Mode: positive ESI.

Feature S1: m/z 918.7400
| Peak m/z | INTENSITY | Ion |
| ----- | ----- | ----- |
| 67.055 | 139 | C5H7+ |
| 69.071 | 130 | C5H9+ |
| 71.086 | 145 | C5H11+ |
| 81.070 | 153 | C6H9+ |
| 93.070 | 122 | C7H9+ |
| 95.086 | 239 | C7H11+ |
| 109.102 | 140 | C8H13+ |
| 183.139 | 123 | C11H19O2+ |
| 279.233 | 104 |  |
| 293.211 | 1000 | C18H29O3+ |
Ion formula probably C55H100NO9+. tR 695 s.

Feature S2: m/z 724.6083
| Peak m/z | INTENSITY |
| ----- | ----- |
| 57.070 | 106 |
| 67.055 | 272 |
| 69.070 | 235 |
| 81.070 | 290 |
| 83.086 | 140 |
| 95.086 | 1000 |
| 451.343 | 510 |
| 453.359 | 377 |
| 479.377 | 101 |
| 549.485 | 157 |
Tentative formulas, best first: C43H82NO7+ (score 0.89, explains 80%). If right, neutral C43H81NO7, [M+H]+. Under C43H82NO7+: peaks explained: 453.359 C27H49O5+, 451.343 C27H47O5+, 95.086 C7H11+, 83.086 C6H11+, 81.070 C6H9+, 69.070 C5H9+, 67.055 C5H7+, 57.070 C4H9+. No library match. tR 680 s.

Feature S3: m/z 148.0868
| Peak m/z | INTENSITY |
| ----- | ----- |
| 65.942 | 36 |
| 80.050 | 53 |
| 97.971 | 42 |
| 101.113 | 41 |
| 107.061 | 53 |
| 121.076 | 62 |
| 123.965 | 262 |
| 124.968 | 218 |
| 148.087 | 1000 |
Ion formula C8H10N3+; adduct and structure open. tR 657 s.

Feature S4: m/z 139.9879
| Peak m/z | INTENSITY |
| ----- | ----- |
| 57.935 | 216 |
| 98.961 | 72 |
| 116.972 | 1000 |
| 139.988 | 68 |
Likely inorganic or metal-containing ion. Confidence 0.80. tR 661 s.

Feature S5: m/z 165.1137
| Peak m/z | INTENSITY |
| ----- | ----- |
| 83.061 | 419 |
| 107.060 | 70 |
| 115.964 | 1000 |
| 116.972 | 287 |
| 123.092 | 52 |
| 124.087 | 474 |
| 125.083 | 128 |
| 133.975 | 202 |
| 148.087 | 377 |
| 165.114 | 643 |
Ion formula probably C8H13N4+. tR 642 s.

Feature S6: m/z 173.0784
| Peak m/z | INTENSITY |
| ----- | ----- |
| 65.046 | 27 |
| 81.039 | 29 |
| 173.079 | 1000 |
Ion formula probably C6H14NaO4+. Another ion of the same compound would help confirm this. tR 700 s.

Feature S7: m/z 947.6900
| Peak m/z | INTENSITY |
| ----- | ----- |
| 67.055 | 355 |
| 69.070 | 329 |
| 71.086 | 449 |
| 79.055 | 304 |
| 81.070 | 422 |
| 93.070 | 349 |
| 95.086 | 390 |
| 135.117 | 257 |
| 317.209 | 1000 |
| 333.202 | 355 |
By mass alone: 135.117 C10H15+, 95.086 C7H11+, 93.070 C7H9+, 81.070 C6H9+, 79.055 C6H7+, 71.086 C5H11+, 69.070 C5H9+, 67.055 C5H7+. Formula: undetermined. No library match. tR 668 s.

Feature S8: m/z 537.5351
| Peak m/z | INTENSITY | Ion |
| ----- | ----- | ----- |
| 281.295 | 345 | C18H37N2+ |
| 282.279 | 1000 | C18H36NO+ |
| 283.281 | 79 |  |
| 299.306 | 201 | C18H39N2O+ |
Tentatively N-[2-(hexadecanoylamino)ethyl]hexadecanamide, CCCCCCCCCCCCCCCC(=O)NCCNC(=O)CCCCCCCCCCCCCCC or a related isomer (C34H68N2O2, [M+H]+). Confidence 0.68. tR 686 s.
Possible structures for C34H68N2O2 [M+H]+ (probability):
  N-[2-(hexadecanoylamino)ethyl]hexadecanamide, CCCCCCCCCCCCCCCC(=O)NCCNC(=O)CCCCCCCCCCCCCCC (68%)
  none of these (32%)

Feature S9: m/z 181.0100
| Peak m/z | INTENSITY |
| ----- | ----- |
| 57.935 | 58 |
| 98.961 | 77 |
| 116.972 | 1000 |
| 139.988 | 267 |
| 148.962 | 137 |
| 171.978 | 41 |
Likely inorganic or metal-containing ion. Confidence 0.80. tR 645 s.

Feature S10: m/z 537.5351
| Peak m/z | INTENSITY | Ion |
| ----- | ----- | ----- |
| 91.910 | 27 |  |
| 205.823 | 25 |  |
| 254.104 | 28 |  |
| 281.293 | 243 |  |
| 282.279 | 1000 | C18H36NO+ |
| 283.281 | 40 |  |
| 299.306 | 207 | C18H39N2O+ |
| 469.766 | 27 |  |
| 481.099 | 31 |  |
| 500.254 | 32 |  |
Likely formula C34H68N2O2 ([M+H]+, ion C34H69N2O2+). A better scan would help confirm this. Confidence 0.75. tR 655 s.
Possible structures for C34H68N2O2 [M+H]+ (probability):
  N-[2-(hexadecanoylamino)ethyl]hexadecanamide, CCCCCCCCCCCCCCCC(=O)NCCNC(=O)CCCCCCCCCCCCCCC (46%)
  2-hexyl-N-[2-(2-hexyldecanoylamino)ethyl]decanamide, CCCCCCCCC(CCCCCC)C(=O)NCCNC(=O)C(CCCCCC)CCCCCCCC (13%)
  none of these (41%)

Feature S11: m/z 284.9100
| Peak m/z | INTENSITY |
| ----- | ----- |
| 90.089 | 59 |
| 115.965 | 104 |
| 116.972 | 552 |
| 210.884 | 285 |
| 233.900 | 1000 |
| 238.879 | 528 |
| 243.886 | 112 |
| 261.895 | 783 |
Likely inorganic or metal-containing ion. Confidence 0.80. tR 673 s.

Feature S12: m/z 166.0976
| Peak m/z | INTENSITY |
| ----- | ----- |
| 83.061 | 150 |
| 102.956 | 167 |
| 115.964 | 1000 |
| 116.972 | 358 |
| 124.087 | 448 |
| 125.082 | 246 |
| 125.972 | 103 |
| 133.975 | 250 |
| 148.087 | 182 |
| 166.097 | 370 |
Ion formula probably C8H12N3O+. A better scan would help confirm this. Much of the strong signal is not assigned to this ion. tR 657 s.

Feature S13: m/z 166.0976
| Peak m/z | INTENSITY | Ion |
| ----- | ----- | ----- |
| 83.061 | 336 | C4H7N2+ |
| 107.060 | 84 | C6H7N2+ |
| 115.964 | 98 |  |
| 124.087 | 1000 | C6H10N3+ |
| 125.071 | 119 | C6H9N2O+ |
| 125.082 | 394 |  |
| 148.087 | 325 | C8H10N3+ |
| 149.071 | 192 | C8H9N2O+ |
| 149.082 | 81 |  |
| 166.097 | 600 | C8H12N3O+ precursor |
Likely formula C8H11N3O ([M+H]+, ion C8H12N3O+). Confidence 0.86. tR 705 s.
Possible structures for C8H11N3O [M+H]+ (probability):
  N-(2,5-dimethylpyrimidin-4-yl)acetamide, CC(=O)Nc1nc(C)ncc1C (in silico) (9%)
  CC(=O)Nc1cnc(C)nc1C (in silico) (4%)
  CC(=O)Nc1nc(C)cnc1C (in silico) (4%)
  none of these (83%)

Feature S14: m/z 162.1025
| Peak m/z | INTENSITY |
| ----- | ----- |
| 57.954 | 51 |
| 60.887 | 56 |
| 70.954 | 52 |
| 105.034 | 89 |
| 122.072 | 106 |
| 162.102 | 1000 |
Likely formula C9H11N3 ([M+H]+, ion C9H12N3+). tR 660 s.

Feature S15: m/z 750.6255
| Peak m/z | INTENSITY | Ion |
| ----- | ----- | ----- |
| 67.055 | 160 | C5H7+ |
| 69.070 | 104 | C5H9+ |
| 81.070 | 260 | C6H9+ |
| 83.086 | 78 | C6H11+ |
| 95.086 | 1000 | C7H11+ |
| 451.343 | 371 | C27H47O5+ |
| 477.357 | 129 | C29H49O5+ |
| 479.371 | 247 |  |
| 575.503 | 95 | C37H67O4+ |
| 633.751 | 79 |  |
Ion formula probably C45H84NO7+. tR 678 s.

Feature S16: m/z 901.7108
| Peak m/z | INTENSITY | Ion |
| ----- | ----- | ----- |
| 57.070 | 215 | C4H9+ |
| 67.055 | 204 | C5H7+ |
| 71.086 | 211 | C5H11+ |
| 81.070 | 312 | C6H9+ |
| 95.086 | 248 | C7H11+ |
| 97.101 | 107 | C7H13+ |
| 109.101 | 130 | C8H13+ |
| 293.211 | 1000 | C18H29O3+ |
| 294.214 | 116 |  |
| 353.231 | 130 |  |
Ion formula probably C55H97O9+. Another ion of the same compound would help confirm this. Confidence 0.60. tR 691 s.

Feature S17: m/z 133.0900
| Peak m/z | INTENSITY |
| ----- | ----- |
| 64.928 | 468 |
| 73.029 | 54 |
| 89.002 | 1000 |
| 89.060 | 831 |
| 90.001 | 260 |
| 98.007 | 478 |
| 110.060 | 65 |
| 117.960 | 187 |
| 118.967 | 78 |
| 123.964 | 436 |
Formula: undetermined. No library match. tR 702 s.

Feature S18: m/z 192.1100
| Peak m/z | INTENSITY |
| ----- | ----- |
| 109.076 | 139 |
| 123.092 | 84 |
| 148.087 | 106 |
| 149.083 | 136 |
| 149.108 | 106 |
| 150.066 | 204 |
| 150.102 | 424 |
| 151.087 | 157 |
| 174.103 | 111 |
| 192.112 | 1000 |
By mass alone: 150.102 C8H12N3+, 148.087 C8H10N3+, 109.076 C6H9N2+. Formula: undetermined. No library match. tR 705 s.

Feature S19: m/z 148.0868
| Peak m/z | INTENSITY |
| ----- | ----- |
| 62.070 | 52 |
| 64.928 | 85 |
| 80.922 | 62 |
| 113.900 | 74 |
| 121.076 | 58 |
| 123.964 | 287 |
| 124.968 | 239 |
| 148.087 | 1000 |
Ion formula C8H10N3+; adduct and structure open. A better scan would help confirm this. tR 694 s.

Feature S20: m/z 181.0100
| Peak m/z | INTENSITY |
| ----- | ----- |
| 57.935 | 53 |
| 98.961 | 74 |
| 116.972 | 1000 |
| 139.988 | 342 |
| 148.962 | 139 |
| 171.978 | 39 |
Likely inorganic or metal-containing ion. Confidence 0.80. tR 675 s.

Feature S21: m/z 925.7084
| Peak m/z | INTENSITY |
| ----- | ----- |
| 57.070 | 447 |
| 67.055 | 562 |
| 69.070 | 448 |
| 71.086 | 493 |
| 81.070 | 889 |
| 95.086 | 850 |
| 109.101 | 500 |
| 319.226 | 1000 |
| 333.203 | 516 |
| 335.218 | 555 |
By mass alone: 109.101 C8H13+, 95.086 C7H11+, 81.070 C6H9+, 71.086 C5H11+, 69.070 C5H9+, 67.055 C5H7+, 57.070 C4H9+. Formula: undetermined. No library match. tR 697 s.

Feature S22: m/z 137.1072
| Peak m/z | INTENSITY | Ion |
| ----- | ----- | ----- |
| 95.060 | 45 | C5H7N2+ |
| 109.076 | 75 | C6H9N2+ |
| 137.107 | 1000 | C8H13N2+ precursor |
Likely formula C8H12N2 ([M+H]+, ion C8H13N2+). Confidence 0.79. tR 660 s.

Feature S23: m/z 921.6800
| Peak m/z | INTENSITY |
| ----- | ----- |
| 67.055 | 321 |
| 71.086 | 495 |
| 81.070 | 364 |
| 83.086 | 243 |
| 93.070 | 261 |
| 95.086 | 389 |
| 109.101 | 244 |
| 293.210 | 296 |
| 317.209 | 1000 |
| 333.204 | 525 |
By mass alone: 109.101 C8H13+, 95.086 C7H11+, 93.070 C7H9+, 83.086 C6H11+, 81.070 C6H9+, 71.086 C5H11+, 67.055 C5H7+. Formula: undetermined. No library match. tR 667 s.

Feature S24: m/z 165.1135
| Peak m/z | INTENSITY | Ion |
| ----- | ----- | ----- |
| 83.060 | 468 | C4H7N2+ |
| 84.946 | 49 |  |
| 107.060 | 157 | C6H7N2+ |
| 115.964 | 1000 |  |
| 116.972 | 368 |  |
| 124.087 | 432 | C6H10N3+ |
| 125.082 | 186 | C5H9N4+ |
| 133.975 | 169 |  |
| 148.087 | 543 | C8H10N3+ |
| 165.114 | 677 | C8H13N4+ precursor |
Ion formula probably C8H13N4+. Confidence 0.88. tR 673 s.

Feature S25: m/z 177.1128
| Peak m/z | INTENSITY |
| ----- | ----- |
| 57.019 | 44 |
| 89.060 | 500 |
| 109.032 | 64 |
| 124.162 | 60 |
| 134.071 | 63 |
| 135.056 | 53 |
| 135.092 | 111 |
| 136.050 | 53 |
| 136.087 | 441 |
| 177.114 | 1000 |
Possibly a dimer of the ion at 89.060. By mass alone: 136.087 C7H10N3+, 135.092 C8H11N2+, 134.071 C7H8N3+, 89.060 C4H9O2+. Often a marker: 89.060 (polyethylene glycol unit); isomers are possible. Formula: undetermined. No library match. tR 703 s.

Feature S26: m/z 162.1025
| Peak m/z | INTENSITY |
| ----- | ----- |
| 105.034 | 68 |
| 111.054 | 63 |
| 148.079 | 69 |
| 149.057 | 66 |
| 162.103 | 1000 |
Ion formula C9H12N3+; adduct and structure open. A better scan would help confirm this. tR 695 s.

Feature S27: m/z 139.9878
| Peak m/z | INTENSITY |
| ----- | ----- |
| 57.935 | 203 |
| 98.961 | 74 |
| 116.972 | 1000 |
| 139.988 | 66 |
Likely inorganic or metal-containing ion. Confidence 0.80. tR 691 s.

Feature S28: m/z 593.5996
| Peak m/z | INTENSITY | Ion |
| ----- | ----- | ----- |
| 158.894 | 32 |  |
| 183.106 | 33 |  |
| 204.175 | 32 |  |
| 309.326 | 276 | C20H41N2+ |
| 310.310 | 1000 | C20H40NO+ |
| 311.312 | 73 |  |
| 327.336 | 193 | C20H43N2O+ |
| 380.943 | 33 |  |
Likely CCCCCCCCCCCCCCCCCC(=O)NCCNC(=O)CCCCCCCCCCCCCCCCC or a close isomer (C38H76N2O2, [M+H]+). Confidence 0.75. tR 686 s.
Possible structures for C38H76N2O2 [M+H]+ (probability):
  CCCCCCCCCCCCCCCCCC(=O)NCCNC(=O)CCCCCCCCCCCCCCCCC (75%)
  none of these (25%)

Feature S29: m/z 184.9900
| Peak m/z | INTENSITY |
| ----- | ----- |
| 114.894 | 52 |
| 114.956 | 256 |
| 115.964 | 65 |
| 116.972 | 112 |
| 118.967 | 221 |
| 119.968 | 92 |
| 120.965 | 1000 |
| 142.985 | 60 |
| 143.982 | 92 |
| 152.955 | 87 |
Likely inorganic or metal-containing ion. Confidence 0.80. tR 671 s.

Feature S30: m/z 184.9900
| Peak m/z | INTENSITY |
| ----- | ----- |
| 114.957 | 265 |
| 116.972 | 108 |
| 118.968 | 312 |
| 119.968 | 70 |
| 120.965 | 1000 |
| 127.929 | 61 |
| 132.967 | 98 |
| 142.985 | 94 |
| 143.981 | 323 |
Likely inorganic or metal-containing ion. Confidence 0.80. tR 641 s.

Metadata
Organism: Mus musculus
Acquired on: Q Exactive
Study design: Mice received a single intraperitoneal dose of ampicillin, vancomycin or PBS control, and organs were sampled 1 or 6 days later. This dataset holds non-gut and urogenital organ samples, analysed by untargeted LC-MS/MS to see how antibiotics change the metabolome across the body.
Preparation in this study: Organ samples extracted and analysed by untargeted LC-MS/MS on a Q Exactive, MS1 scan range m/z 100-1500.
Sex: female
Material: thymus
Dataset: ABX 3D Mouse Plates 22-28
